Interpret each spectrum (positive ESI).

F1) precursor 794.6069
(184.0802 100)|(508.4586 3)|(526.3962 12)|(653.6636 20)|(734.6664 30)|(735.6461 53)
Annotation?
Ion formula probably C46H85NO7P+. A better scan would help confirm this. Elutes at 1302 s.

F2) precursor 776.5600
(184.0378 4)|(385.2728 32)|(392.2812 100) C23H38NO4+|(635.5001 4) C35H72O7P+|(733.5823 7)|(758.5834 16)
Which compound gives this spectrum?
Ion formula probably C45H79NO7P+. Confidence 0.78. Elutes at 1305 s.

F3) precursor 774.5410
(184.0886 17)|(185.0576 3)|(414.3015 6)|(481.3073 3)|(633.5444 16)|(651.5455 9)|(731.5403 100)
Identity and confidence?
Ion formula probably C43H78NNaO7P+. A better scan would help confirm this. Elutes at 1317 s.

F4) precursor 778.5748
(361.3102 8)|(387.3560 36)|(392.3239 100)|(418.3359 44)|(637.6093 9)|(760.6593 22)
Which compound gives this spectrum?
Ion formula probably C45H81NO7P+. Elutes at 1320 s.

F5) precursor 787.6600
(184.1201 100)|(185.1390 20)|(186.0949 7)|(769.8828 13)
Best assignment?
Tentatively the lipid SM 40:2;O2 (C45H89N2O6P, [M+H]+). What was isolated is the M+2 isotope of that ion. Confidence 0.67. Elutes at 1336 s.

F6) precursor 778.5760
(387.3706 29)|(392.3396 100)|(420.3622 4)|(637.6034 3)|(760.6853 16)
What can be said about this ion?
Ion formula probably C45H81NO7P+. A better scan would help confirm this. Elutes at 1346 s.

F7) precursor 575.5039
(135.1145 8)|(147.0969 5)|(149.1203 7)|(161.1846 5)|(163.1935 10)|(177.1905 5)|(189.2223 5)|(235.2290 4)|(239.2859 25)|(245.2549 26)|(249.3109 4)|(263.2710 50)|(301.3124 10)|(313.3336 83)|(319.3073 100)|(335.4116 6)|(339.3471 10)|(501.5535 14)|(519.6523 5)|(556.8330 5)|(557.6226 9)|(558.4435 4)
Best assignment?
Ion formula probably C37H67O4+. A better scan would help confirm this. Elutes at 1349 s.

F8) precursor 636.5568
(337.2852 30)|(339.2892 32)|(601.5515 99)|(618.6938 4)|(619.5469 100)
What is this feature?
Ion formula probably C39H74NO5+. A better scan would help confirm this. Much of the strong signal is not assigned to this ion. Elutes at 1351 s.

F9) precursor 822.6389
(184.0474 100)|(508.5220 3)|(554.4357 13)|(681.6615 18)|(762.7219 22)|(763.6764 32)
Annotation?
Ion formula probably C48H89NO7P+. A better scan would help confirm this. Much of the strong signal is not assigned to this ion. Elutes at 1352 s.

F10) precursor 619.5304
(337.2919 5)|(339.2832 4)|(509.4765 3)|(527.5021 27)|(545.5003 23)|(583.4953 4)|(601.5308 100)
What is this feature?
Ion formula probably C39H71O5+. Much of the strong signal is not assigned to this ion. Elutes at 1356 s.

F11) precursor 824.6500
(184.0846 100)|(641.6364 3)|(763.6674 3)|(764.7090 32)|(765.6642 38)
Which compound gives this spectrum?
Ion formula probably C48H91NO7P+. A better scan would help confirm this. Elutes at 1361 s.

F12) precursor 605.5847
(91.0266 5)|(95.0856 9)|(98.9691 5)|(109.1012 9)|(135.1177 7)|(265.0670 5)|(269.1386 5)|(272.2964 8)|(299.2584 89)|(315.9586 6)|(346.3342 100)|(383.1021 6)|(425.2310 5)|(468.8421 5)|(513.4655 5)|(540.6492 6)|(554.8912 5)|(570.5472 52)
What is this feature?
Neutral losses: H2O + NH3 to 570.5472. Small ions: 109.1012 C8H13+, 95.0856 C7H11+. Elutes at 1363 s.

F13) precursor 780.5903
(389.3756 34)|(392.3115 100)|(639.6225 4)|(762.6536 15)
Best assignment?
Ion formula probably C45H83NO7P+. A better scan would help confirm this. Elutes at 1369 s.

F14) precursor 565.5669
(281.2960 23) C18H37N2+|(282.2799 100) C18H36NO+|(299.3065 34) C18H39N2O+|(309.3272 22) C20H41N2+|(310.3114 99) C20H40NO+|(327.3378 33) C20H43N2O+
Identity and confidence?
Likely N-[2-(hexadecanoylamino)ethyl]octadecanamide, CCCCCCCCCCCCCCCCCC(=O)NCCNC(=O)CCCCCCCCCCCCCCC or a close isomer (C36H72N2O2, [M+H]+). Likely class: Fatty Acyls. Confidence 0.73. Elutes at 1377 s.
Structure candidates for C36H72N2O2 [M+H]+, most likely first: N-[2-(hexadecanoylamino)ethyl]octadecanamide, CCCCCCCCCCCCCCCCCC(=O)NCCNC(=O)CCCCCCCCCCCCCCC (0.73); something else (0.27)

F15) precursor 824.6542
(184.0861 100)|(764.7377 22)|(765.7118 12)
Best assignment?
Ion formula probably C48H91NO7P+. A better scan would help confirm this. Confidence 0.84. Elutes at 1380 s.

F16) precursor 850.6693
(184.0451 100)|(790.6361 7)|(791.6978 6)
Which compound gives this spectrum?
Ion formula probably C50H93NO7P+. A better scan would help confirm this. Elutes at 1385 s.

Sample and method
Source: Homo sapiens
Acquired on: LTQ Velos ETD
Study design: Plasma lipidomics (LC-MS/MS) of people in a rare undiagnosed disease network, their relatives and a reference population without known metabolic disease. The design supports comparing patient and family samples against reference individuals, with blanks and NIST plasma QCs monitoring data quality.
Method: LC-MS/MS lipidomics positive mode
Clinical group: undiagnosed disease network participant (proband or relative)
Material: blood plasma
Study: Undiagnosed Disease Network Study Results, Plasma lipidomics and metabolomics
